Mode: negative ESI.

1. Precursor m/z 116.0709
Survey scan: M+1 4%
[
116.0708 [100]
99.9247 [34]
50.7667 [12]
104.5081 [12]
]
Composition C5H10NO2-; not identified further. This scan alone may not settle the call. Elutes at 198 s. Collision energy 57.

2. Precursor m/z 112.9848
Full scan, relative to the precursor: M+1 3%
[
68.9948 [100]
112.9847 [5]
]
Ion C2F3O2-, likely [M-H]- of C2HF3O2; structure open. This scan alone may not settle the call. (p = 0.91). Elutes at 192 s. Collision energy 57.
Peaks:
- m/z 68.9948 CF3- loss of CO2
- m/z 112.9847 C2F3O2- (precursor)
Structure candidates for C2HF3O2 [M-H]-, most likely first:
- Trifluoroacetic acid, O=C(O)C(F)(F)F (44%)
- 2,2-difluoro-2-hydroxyacetyl fluoride, O=C(F)C(O)(F)F (5%)
- 3,3,4-trifluorodioxetane, FC1OOC1(F)F (3%)
- other (48%)

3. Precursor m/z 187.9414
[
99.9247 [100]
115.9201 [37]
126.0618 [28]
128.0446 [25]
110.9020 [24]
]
Reads as inorganic or metal-containing ion. (p = 0.65). Elutes at 195 s. Collision energy 57.

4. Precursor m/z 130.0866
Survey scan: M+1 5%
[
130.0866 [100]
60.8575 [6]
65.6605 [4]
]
Best ion formula, uncertain: C6H12NO2-. This scan alone may not settle the call. Elutes at 196 s. Collision energy 57.

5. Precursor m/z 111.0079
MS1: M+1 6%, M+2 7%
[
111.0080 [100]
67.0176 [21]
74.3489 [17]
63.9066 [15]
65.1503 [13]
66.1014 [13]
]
Composition C5H3O3-; not identified further. This scan alone may not settle the call. Elutes at 193 s. Collision energy 57.

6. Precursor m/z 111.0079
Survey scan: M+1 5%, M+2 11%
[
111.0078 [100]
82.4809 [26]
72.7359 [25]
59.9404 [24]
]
Composition C5H3O3-; not identified further. This scan alone may not settle the call. Elutes at 197 s. Collision energy 57.

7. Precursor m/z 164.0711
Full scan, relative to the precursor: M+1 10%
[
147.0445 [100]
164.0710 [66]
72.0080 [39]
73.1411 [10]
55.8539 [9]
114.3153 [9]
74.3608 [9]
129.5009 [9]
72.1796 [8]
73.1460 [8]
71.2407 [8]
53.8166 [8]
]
[M-H]- of C9H11NO2: Phenylalanine, NC(Cc1ccccc1)C(=O)O. Likely class: Carboxylic acids and derivatives. (p = 0.97). Elutes at 198 s. Collision energy 57.
Peaks:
- m/z 72.0080 C2H2NO2- loss of C7H8
- m/z 147.0445 C9H7O2- loss of NH3
- m/z 164.0710 C9H10NO2- (precursor)
Structure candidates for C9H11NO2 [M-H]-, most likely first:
- Phenylalanine, NC(Cc1ccccc1)C(=O)O (97%)
- other (3%)

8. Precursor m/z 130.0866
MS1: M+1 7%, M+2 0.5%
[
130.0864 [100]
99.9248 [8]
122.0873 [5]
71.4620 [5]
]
Best ion formula, uncertain: C6H12NO2-. This scan alone may not settle the call. Elutes at 192 s. Collision energy 57.

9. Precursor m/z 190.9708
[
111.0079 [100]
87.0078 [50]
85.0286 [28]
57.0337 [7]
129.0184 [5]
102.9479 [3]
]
No annotation. The spectrum may be mixed. Elutes at 191 s. Collision energy 57.

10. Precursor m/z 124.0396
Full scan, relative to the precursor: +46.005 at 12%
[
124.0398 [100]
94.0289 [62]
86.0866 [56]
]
Ion C6H6NO2-, likely [M-H]- of C6H7NO2; structure open. This scan alone may not settle the call. (p = 0.92). Elutes at 194 s. Collision energy 57.
Peaks:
- m/z 94.0289 C5H4NO- loss of CH2O
- m/z 124.0398 C6H6NO2- (precursor)
Structure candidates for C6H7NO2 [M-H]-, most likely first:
- 5-(hydroxymethyl)-1H-pyrrole-2-carbaldehyde, O=Cc1ccc(CO)[nH]1 (30%)
- 4-(hydroxymethyl)-1H-pyrrole-2-carbaldehyde, O=Cc1cc(CO)c[nH]1 (10%)
- 3-(hydroxymethyl)-1H-pyrrole-2-carbaldehyde, O=Cc1[nH]ccc1CO (3%)
- other (57%)

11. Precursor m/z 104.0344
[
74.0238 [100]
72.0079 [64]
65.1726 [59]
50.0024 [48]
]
Ion C3H6NO3-, likely [M-H]- of C3H7NO3; structure open. (p = 0.88). Elutes at 191 s. Collision energy 57.
Peaks:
- m/z 50.0024 C3N- loss of 3 H2O
- m/z 72.0079 C2H2NO2- loss of CH4O
- m/z 74.0238 C2H4NO2- loss of CH2O
Structure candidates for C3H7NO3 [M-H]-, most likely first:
- SERINE, NC(CO)C(=O)O (15%)
- 2,3-dihydroxypropanamide, NC(=O)C(O)CO (4%)
- other (81%)

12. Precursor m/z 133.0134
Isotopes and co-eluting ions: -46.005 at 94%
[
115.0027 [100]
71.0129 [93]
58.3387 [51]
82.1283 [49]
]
Composition C4H5O5-; not identified further. (p = 0.92). Elutes at 194 s. Collision energy 57.
Peaks:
- m/z 71.0129 C3H3O2- loss of CH2O3
- m/z 115.0027 C4H3O4- loss of H2O

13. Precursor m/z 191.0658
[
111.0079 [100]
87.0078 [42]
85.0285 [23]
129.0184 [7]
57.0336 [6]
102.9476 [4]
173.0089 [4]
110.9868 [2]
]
Best ion formula, uncertain: C6H11N2O5-. This scan alone may not settle the call. (p = 0.78) The spectrum may be mixed. Elutes at 192 s. Collision energy 57.
Peaks:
- m/z 57.0336 C3H5O- loss of C3H6N2O4
- m/z 85.0285 C4H5O2- loss of C2H6N2O3
- m/z 87.0078 C3H3O3- loss of C3H8N2O2
- m/z 111.0079 C5H3O3- loss of CH8N2O2
- m/z 129.0184 C5H5O4- loss of CH6N2O

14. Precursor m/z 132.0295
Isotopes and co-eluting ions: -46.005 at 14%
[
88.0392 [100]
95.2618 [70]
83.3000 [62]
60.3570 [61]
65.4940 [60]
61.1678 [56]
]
Composition C4H6NO4-; not identified further. This scan alone may not settle the call. Much of the strong signal is not assigned to this ion. Elutes at 191 s. Collision energy 57.

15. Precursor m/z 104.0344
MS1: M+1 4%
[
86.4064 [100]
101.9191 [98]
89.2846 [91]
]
Best ion formula, uncertain: C3H6NO3-. This scan alone may not settle the call. Much of the strong signal is not assigned to this ion. Elutes at 195 s. Collision energy 57.

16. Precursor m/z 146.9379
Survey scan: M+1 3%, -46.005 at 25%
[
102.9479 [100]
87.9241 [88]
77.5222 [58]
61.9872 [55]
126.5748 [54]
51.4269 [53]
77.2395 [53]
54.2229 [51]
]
Reads as inorganic or metal-containing ion. (p = 0.80). Elutes at 196 s. Collision energy 57.

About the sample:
Instrument: Thermo Q Exactive HF hybrid Orbitrap
Run details: medium: Brain Heart Infusion; run type: medium control; dose: 20 µM; material: bacterial growth medium; sample source: bacterial growth media; chromatography: HILIC; ACQUITY UPLC BEH Amide (150 x 2.1mm,1.7um)
Study: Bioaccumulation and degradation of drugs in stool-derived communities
